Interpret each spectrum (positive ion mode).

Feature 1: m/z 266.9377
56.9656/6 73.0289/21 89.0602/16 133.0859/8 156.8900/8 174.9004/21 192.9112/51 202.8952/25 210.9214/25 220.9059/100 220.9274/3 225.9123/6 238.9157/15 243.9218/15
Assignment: Reads as inorganic or metal-containing ion. It comes off at 175 s.

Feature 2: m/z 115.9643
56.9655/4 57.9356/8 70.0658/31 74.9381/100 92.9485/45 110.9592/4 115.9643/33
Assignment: Reads as nickel adduct ion (NiC2H4NO+). It comes off at 257 s.

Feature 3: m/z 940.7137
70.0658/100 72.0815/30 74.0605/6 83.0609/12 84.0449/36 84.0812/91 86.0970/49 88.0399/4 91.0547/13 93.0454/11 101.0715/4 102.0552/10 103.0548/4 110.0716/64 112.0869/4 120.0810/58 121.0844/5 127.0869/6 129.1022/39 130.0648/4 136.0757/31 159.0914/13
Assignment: Low-mass fragments fit 159.0914 C10H11N2+, 136.0757 C8H10NO+, 127.0869 C6H11N2O+, 120.0810 C8H10N+, 110.0716 C5H8N3+, 102.0552 C4H8NO2+, 93.0454 C5H5N2+, 91.0547 C7H7+, 86.0970 C5H12N+, 84.0812 C5H10N+, 84.0449 C4H6NO+, 83.0609 C4H7N2+, 74.0605 C3H8NO+, 72.0815 C4H10N+, 70.0658 C4H8N+. Formula: undetermined. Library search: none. It comes off at 270 s.

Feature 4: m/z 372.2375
67.0547/11(C5H7+) 69.0339/6(C4H5O+) 71.0497/9(C4H7O+) 81.0703/52(C6H9+) 85.0290/9(C4H5O2+) 89.0605/8(C4H9O2+) 91.0547/7(C7H7+) 105.0701/8(C8H9+) 133.1011/10(C10H13+) 192.1178/7 203.8089/6 369.3174/7 372.2379/100(C19H34NO6+ (precursor))
Assignment: Tentative composition C19H34NO6+. This scan alone may not settle the call. It comes off at 217 s.

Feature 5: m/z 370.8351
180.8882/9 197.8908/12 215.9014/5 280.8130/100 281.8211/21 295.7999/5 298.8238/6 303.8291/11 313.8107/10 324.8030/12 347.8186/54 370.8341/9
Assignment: Reads as inorganic or metal-containing ion. It comes off at 270 s.

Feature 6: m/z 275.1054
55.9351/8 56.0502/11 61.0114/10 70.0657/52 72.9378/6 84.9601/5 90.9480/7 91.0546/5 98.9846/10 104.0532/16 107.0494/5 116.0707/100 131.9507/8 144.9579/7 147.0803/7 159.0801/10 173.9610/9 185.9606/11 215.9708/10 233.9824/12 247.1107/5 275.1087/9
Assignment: Low-mass fragments fit 116.0707 C5H10NO2+, 107.0494 C7H7O+, 91.0546 C7H7+, 70.0657 C4H8N+, 56.0502 C3H6N+. Ranked ion formulas (unconfirmed): C11H19N2O4S+ (53% of fragment height). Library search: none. It comes off at 174 s.

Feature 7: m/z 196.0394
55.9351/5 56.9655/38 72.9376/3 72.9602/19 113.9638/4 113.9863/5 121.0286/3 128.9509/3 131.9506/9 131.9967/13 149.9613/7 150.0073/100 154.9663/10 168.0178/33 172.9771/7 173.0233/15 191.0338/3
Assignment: Reads as calcium adduct ion (CaC6H10N3O2+). It comes off at 190 s.

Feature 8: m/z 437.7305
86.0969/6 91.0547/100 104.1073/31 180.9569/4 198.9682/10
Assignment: Low-mass fragments fit 104.1073 C5H14NO+, 91.0547 C7H7+, 86.0969 C5H12N+. Formula: undetermined. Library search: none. It comes off at 429 s.

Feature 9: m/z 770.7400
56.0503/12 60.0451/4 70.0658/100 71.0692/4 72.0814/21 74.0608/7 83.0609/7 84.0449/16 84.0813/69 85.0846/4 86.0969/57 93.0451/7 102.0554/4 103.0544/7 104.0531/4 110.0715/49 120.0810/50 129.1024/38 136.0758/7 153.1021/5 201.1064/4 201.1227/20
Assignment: Low-mass fragments fit 136.0758 C8H10NO+, 129.1024 C6H13N2O+, 120.0810 C8H10N+, 110.0715 C5H8N3+, 103.0544 C8H7+, 93.0451 C5H5N2+, 86.0969 C5H12N+, 84.0813 C5H10N+, 84.0449 C4H6NO+, 83.0609 C4H7N2+, 74.0608 C3H8NO+, 72.0814 C4H10N+, 70.0658 C4H8N+, 56.0503 C3H6N+. Formula: undetermined. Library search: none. It comes off at 269 s.

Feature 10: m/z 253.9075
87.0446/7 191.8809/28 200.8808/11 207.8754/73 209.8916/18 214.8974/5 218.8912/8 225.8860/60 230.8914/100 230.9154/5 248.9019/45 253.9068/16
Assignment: Reads as inorganic or metal-containing ion. It comes off at 269 s.

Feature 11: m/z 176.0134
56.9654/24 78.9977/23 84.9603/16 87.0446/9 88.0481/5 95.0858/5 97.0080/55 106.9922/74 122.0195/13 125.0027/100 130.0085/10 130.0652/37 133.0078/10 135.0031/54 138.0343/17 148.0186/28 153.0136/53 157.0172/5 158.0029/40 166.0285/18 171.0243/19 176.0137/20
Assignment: Losses from the precursor: H2O to 158.0029, CO to 148.0186, HNCO to 133.0078. Low-mass fragments fit 87.0446 C4H7O2+. Formula: undetermined. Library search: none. It comes off at 232 s.

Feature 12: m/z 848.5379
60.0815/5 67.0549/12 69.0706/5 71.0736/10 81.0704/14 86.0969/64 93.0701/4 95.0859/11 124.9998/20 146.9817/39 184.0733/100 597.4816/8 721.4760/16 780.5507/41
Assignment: Low-mass fragments fit 95.0859 C7H11+, 86.0969 C5H12N+, 81.0704 C6H9+, 69.0706 C5H9+, 67.0549 C5H7+. Formula: undetermined. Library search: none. It comes off at 540 s.

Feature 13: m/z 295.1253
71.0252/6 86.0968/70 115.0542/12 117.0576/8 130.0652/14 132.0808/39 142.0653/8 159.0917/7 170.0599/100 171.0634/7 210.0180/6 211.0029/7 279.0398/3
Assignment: Low-mass fragments fit 159.0917 C10H11N2+, 142.0653 C10H8N+, 132.0808 C9H10N+, 130.0652 C9H8N+, 115.0542 C9H7+, 86.0968 C5H12N+. Formula: undetermined. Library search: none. It comes off at 223 s.

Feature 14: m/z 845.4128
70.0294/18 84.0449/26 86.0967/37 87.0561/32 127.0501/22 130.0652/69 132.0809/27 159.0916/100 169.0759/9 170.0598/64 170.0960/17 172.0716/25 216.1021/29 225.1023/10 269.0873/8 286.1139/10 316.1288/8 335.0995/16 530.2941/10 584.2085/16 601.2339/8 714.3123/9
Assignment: Low-mass fragments fit 172.0716 C6H10N3O3+, 159.0916 C10H11N2+, 132.0809 C9H10N+, 130.0652 C9H8N+, 127.0501 C5H7N2O2+, 87.0561 C3H7N2O+, 86.0967 C5H12N+, 84.0449 C4H6NO+, 70.0294 C3H4NO+. Formula: undetermined. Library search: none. It comes off at 223 s.

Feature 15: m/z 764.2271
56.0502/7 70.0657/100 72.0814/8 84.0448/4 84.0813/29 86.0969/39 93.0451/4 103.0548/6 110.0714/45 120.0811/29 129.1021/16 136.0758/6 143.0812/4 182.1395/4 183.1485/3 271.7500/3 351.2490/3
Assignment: Low-mass fragments fit 136.0758 C8H10NO+, 120.0811 C8H10N+, 110.0714 C5H8N3+, 103.0548 C8H7+, 86.0969 C5H12N+, 84.0813 C5H10N+, 72.0814 C4H10N+, 70.0657 C4H8N+, 56.0502 C3H6N+. Formula: undetermined. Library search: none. It comes off at 263 s.

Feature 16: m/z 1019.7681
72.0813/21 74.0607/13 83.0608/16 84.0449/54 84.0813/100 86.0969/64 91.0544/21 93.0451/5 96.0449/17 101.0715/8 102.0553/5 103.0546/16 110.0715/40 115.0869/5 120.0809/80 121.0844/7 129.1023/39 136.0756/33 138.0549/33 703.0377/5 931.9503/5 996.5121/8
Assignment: Low-mass fragments fit 129.1023 C6H13N2O+, 120.0809 C8H10N+, 110.0715 C5H8N3+, 103.0546 C8H7+, 102.0553 C4H8NO2+, 101.0715 C4H9N2O+, 96.0449 C5H6NO+, 93.0451 C5H5N2+, 91.0544 C7H7+, 86.0969 C5H12N+, 84.0813 C5H10N+, 84.0449 C4H6NO+, 83.0608 C4H7N2+, 74.0607 C3H8NO+, 72.0813 C4H10N+. Formula: undetermined. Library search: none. It comes off at 302 s.

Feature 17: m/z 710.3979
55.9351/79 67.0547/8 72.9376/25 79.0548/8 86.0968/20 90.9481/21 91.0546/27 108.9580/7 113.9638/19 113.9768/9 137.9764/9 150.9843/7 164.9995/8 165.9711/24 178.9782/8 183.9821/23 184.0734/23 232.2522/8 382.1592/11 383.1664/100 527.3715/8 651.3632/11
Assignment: Low-mass fragments fit 91.0546 C7H7+, 86.0968 C5H12N+, 79.0548 C6H7+, 67.0547 C5H7+. Formula: undetermined. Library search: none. It comes off at 485 s.

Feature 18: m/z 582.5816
55.0552/2 57.0707/15(C4H9+) 69.0706/2(C5H9+) 70.0658/16 71.0862/10(C5H11+) 83.0863/2 85.1016/3(C6H13+) 88.0761/21 102.0917/11 270.2802/3(C17H36NO+) 298.3101/51(C19H40NO+) 311.2938/54 316.3199/3 362.6958/2 378.7817/2 563.6085/2 582.5817/100(C37H76NO3+ (precursor))
Assignment: Ion formula C37H76NO3+; adduct and structure open. It comes off at 563 s.

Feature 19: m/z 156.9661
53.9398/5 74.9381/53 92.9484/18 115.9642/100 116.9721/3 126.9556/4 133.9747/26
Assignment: Reads as inorganic or metal-containing ion. It comes off at 281 s.

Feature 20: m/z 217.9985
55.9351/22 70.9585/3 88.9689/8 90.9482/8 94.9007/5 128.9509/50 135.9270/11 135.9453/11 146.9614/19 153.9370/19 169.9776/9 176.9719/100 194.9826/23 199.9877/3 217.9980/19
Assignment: Reads as inorganic or metal-containing ion. It comes off at 411 s.

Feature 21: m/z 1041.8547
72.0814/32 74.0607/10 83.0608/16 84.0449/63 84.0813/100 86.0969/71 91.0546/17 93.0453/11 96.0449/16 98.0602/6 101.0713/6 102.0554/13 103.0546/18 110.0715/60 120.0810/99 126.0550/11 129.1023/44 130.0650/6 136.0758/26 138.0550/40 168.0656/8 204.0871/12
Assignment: Low-mass fragments fit 136.0758 C8H10NO+, 130.0650 C9H8N+, 129.1023 C6H13N2O+, 126.0550 C6H8NO2+, 120.0810 C8H10N+, 110.0715 C5H8N3+, 103.0546 C8H7+, 102.0554 C4H8NO2+, 101.0713 C4H9N2O+, 98.0602 C5H8NO+, 96.0449 C5H6NO+, 93.0453 C5H5N2+, 91.0546 C7H7+, 86.0969 C5H12N+, 84.0813 C5H10N+, 84.0449 C4H6NO+, 83.0608 C4H7N2+, 74.0607 C3H8NO+, 72.0814 C4H10N+. Formula: undetermined. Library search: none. It comes off at 316 s.

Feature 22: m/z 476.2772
55.0551/5(C4H7+) 62.0606/37(C2H8NO+) 67.0549/21(C5H7+) 69.0704/5(C5H9+) 79.0548/16(C6H7+) 81.0704/15(C6H9+) 86.0969/28(C5H12N+) 91.0545/9(C7H7+) 93.0703/20(C7H9+) 95.0858/13(C7H11+) 98.9846/5(H4O4P+) 104.1074/78(C5H14NO+) 105.0700/4(C8H9+) 107.0860/8(C8H11+) 119.0860/24(C9H11+) 121.1012/4(C9H13+) 146.9815/5 216.0620/6 261.2211/5(C18H29O+) 335.2577/100(C21H35O3+) 417.2361/56 458.2673/5(C23H41NO6P+)
Assignment: Likely the lipid LPE 18:3 (C23H42NO7P, [M+H]+). This scan alone may not settle the call. It comes off at 366 s.

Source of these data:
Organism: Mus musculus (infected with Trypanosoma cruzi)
Acquired on: Q Exactive
Preparation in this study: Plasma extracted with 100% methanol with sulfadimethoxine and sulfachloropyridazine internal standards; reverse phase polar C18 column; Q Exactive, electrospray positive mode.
Treatment: untreated
Extract: methanol (100%)
Material: blood plasma
Method: polar C18, positive mode, Q Exactive
Study: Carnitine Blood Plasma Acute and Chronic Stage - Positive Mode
